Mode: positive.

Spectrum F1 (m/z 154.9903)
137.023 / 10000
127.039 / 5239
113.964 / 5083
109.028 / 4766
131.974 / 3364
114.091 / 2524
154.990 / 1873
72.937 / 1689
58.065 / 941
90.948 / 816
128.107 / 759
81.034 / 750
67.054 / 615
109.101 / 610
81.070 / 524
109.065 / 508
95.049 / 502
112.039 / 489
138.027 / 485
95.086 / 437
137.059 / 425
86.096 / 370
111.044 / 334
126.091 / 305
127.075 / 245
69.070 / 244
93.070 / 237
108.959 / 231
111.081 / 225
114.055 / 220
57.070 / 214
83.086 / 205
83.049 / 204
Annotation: Probably not a sample metabolite as such: iron adduct ion, FeC4H7N2O+. A better scan would help confirm this. Observed at 313 s.

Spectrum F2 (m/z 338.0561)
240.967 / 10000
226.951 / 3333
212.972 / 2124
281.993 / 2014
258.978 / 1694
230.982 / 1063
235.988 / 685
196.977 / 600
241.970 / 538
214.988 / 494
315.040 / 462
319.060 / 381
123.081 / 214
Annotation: Reads as inorganic or metal-containing ion. Observed at 315 s.

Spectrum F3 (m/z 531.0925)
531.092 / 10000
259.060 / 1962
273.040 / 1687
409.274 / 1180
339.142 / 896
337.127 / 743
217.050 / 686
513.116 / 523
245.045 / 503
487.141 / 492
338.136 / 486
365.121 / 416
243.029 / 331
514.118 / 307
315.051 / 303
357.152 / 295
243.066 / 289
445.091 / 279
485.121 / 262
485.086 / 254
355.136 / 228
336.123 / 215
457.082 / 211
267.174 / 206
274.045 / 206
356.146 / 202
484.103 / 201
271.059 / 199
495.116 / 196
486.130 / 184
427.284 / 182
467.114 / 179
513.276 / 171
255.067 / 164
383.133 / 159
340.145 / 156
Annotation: Tentative composition C28H19O11+. Observed at 315 s.

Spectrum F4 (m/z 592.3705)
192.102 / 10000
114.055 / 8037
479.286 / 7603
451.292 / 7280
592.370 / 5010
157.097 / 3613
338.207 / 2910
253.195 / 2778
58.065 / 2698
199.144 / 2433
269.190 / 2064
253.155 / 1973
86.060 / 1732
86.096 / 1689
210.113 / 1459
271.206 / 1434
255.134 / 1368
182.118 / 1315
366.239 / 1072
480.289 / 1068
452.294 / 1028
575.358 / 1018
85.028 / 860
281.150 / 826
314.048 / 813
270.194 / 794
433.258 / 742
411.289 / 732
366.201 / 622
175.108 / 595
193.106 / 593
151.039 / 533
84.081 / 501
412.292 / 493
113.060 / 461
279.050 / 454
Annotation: [M+H]+ of C30H49N5O7; probably Destruxin A4, C=CCC1OC(=O)CCNC(=O)C(C)N(C)C(=O)C(C(C)CC)N(C)C(=O)C(C(C)CC)NC(=O)C2CCCN2C1=O or a near isomer. Likely class: Peptidomimetics. Observed at 315 s.
Annotated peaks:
- 58.065 C3H8N+
- 84.081 C5H10N+
- 85.028 C4H5O2+
- 86.060 C4H8NO+
- 86.096 C5H12N+
- 113.060 C6H9O2+
- 114.055 C5H8NO2+
- 151.039 C8H7O3+
- 157.097 C7H13N2O2+
- 175.108 C7H15N2O3+
- 182.118 C10H16NO2+
- 192.102 C11H14NO2+
- 199.144 C10H19N2O2+
- 210.113 C11H16NO3+
- 253.155 C13H21N2O3+
- 253.195 C19H25+
- 255.134 C12H19N2O4+
- 269.190 C19H25O+
- 271.206 C19H27O+
- 279.050 C13H11O7+
- 281.150 C14H21N2O4+
- 338.207 C17H28N3O4+
- 366.239 C19H32N3O4+
- 411.289 C27H39O3+ (loss of C3H11N5O4)
- 412.292 C20H38N5O4+ (loss of C10H12O3)
- 433.258 C25H37O6+ (loss of C5H13N5O)
- 451.292 C23H39N4O5+ (loss of C7H11NO2)
- 479.286 C24H39N4O6+ (loss of C6H11NO)
- 592.370 C30H50N5O7+ (precursor)

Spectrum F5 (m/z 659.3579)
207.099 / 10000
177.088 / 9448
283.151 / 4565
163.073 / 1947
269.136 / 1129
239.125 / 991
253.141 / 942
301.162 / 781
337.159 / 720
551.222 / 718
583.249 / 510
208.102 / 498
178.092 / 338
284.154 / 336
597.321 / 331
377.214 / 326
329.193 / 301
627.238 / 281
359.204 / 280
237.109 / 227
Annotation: Formula candidates: C35H56NaO8S+ (84% of fragment height). Observed at 317 s.

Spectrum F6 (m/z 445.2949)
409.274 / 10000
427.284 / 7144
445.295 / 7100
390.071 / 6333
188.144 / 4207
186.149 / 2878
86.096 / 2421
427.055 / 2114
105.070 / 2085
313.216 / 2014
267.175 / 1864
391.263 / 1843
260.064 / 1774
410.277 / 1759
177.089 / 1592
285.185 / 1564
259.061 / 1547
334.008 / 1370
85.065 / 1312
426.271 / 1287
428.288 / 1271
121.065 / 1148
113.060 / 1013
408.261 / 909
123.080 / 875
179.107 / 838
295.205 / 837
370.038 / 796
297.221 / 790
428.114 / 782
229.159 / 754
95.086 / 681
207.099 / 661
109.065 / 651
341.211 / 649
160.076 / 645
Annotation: Precursor loses H2O to 427.284, 2 H2O to 409.274, 3 H2O to 391.263. Fragments with one fitting formula: 123.080 C8H11O+, 121.065 C8H9O+, 113.060 C6H9O2+, 109.065 C7H9O+, 105.070 C8H9+, 95.086 C7H11+, 86.096 C5H12N+, 85.065 C5H9O+. Observed at 318 s.

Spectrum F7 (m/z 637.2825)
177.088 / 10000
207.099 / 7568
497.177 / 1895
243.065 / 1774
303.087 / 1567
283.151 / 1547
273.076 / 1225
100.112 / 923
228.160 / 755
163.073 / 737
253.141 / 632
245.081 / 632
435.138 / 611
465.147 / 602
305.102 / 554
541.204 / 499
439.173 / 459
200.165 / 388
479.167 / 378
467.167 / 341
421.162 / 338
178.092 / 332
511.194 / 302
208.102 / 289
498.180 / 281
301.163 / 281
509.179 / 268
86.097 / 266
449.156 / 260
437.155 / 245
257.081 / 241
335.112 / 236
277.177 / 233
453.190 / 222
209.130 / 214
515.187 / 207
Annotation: Fragments with one fitting formula: 100.112 C6H14N+. Observed at 319 s.

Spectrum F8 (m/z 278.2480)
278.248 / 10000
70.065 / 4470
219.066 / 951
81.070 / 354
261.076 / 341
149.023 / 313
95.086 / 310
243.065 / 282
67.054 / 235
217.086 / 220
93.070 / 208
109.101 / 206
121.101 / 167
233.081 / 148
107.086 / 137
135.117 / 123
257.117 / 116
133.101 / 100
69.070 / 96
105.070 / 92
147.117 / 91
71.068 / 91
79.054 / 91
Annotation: C18H32NO+; most likely C18H31NO as [M+H]+. No structure assigned. Observed at 319 s.
Annotated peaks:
- 67.054 C5H7+
- 70.065 C4H8N+
- 81.070 C6H9+ (loss of C12H23NO)
- 93.070 C7H9+ (loss of C11H23NO)
- 95.086 C7H11+ (loss of C11H21NO)
- 109.101 C8H13+ (loss of C10H19NO)
- 278.248 C18H32NO+ (precursor)

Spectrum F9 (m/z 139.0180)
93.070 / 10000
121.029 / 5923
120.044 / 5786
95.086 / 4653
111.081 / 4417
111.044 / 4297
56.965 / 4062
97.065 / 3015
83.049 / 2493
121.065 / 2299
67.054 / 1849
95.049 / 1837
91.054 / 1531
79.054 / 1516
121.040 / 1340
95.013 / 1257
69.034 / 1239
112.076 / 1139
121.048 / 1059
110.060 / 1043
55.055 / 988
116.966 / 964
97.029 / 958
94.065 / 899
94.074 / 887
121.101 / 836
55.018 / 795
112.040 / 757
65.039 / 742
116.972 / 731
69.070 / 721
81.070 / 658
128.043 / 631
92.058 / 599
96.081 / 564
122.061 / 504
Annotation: Probably not a sample metabolite as such: calcium adduct ion, CaC4H7N2O+. A better scan would help confirm this. Observed at 320 s.

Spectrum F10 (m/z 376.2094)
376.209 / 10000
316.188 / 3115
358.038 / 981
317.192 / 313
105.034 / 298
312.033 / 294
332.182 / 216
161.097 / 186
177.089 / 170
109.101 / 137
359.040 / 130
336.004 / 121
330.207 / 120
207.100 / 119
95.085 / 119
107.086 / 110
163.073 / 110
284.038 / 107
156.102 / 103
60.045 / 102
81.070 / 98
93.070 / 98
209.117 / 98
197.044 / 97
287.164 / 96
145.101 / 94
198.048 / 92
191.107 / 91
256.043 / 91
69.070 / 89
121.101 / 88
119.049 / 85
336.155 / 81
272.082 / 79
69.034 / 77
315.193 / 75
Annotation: Tentative composition C19H31NNaO5+. Observed at 321 s.
Annotated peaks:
- 105.034 C7H5O+
- 109.101 C8H13+
- 161.097 C11H13O+
- 177.089 C9H14NaO2+ (loss of C10H17NO3)
- 316.188 C17H27NNaO3+ (loss of C2H4O2)
- 376.209 C19H31NNaO5+ (precursor)

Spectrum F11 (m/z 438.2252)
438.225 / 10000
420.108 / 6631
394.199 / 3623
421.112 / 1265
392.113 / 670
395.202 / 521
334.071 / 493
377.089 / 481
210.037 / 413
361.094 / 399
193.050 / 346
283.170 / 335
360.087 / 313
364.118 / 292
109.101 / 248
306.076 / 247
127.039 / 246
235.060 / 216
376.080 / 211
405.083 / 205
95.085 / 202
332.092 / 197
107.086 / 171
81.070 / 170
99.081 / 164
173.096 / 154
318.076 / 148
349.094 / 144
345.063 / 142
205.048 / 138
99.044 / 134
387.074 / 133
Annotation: Tentative composition C24H33NNaO5+. A better scan would help confirm this. Observed at 322 s.

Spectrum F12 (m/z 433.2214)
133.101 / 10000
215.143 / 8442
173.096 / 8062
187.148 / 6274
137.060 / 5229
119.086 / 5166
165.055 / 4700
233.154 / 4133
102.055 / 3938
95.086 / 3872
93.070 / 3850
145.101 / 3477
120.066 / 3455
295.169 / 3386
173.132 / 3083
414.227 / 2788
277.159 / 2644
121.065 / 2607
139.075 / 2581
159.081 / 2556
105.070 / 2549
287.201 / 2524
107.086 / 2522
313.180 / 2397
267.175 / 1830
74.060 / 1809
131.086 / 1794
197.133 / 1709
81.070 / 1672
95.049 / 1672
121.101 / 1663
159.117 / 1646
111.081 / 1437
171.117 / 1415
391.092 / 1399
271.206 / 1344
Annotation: Tentative composition C22H34NaO7+. A better scan would help confirm this. Observed at 322 s.
Annotated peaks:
- 81.070 C6H9+
- 93.070 C7H9+
- 95.049 C6H7O+
- 95.086 C7H11+
- 105.070 C8H9+
- 107.086 C8H11+
- 111.081 C7H11O+
- 119.086 C9H11+
- 121.065 C8H9O+
- 121.101 C9H13+
- 131.086 C10H11+
- 133.101 C10H13+
- 137.060 C8H9O2+
- 139.075 C8H11O2+
- 145.101 C11H13+
- 159.081 C11H11O+
- 159.117 C12H15+
- 165.055 C9H9O3+
- 171.117 C13H15+
- 173.096 C12H13O+
- 173.132 C13H17+
- 187.148 C14H19+
- 197.133 C15H17+
- 215.143 C15H19O+
- 233.154 C15H21O2+
- 267.175 C19H23O+ (loss of C3H11NaO6)
- 271.206 C19H27O+ (loss of C3H7NaO6)
- 277.159 C20H21O+ (loss of C2H13NaO6)
- 287.201 C19H27O2+ (loss of C3H7NaO5)
- 295.169 C20H23O2+ (loss of C2H11NaO5)
- 313.180 C20H25O3+ (loss of C2H9NaO4)

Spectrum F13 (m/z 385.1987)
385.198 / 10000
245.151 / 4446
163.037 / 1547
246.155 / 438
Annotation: C21H30NaO5+; most likely C21H30O5 as [M+Na]+. No structure assigned. Observed at 323 s.
Annotated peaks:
- 163.037 C7H8NaO3+
- 245.151 C14H22NaO2+ (loss of C7H8O3)
- 385.198 C21H30NaO5+ (precursor)
Chance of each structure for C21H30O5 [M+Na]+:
- Talarolutin A, CC1CC(=O)C2=C(O1)OC1(C)CCC3C(C)(C)C(O)CC(=O)C3(C)C1C2: 0.06
- CC1CC(=O)C2=C(O1)OC1(C)CCC3(O)C(C)(C)CCC(=O)C3(C)C1C2: 0.04
- none of these: 0.90

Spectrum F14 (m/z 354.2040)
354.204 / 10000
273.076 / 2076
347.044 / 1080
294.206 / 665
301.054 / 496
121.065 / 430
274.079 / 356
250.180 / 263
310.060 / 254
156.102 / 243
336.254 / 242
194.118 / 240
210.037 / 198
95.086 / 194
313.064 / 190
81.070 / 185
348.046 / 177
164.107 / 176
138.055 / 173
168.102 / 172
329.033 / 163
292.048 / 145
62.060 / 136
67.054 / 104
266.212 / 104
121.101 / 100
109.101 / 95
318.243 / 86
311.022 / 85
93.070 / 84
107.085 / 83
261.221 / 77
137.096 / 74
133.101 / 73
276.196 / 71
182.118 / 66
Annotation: Fragments with one fitting formula: 164.107 C10H14NO+, 156.102 C8H14NO2+, 138.055 C7H8NO2+, 121.065 C8H9O+, 95.086 C7H11+, 81.070 C6H9+, 67.054 C5H7+, 62.060 C2H8NO+. Observed at 323 s.

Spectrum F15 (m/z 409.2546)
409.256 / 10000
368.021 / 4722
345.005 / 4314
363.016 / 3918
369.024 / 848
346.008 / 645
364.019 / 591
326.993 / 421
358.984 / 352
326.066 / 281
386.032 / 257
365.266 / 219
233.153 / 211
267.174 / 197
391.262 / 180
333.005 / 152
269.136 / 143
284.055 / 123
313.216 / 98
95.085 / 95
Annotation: Tentative composition C21H38NaO6+. A better scan would help confirm this. Much of the strong signal is not assigned to this ion. Observed at 323 s.

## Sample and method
Organism or sample type: Alternaria
MS platform: Q Exactive
Study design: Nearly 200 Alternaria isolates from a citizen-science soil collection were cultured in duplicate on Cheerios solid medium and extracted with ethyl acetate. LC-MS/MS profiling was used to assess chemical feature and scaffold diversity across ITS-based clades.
Extract: ethyl acetate
Material: fungal culture extract
Method: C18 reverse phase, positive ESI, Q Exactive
Time: 3 weeks
Study: Chemical and Genetic Fungal Diversity
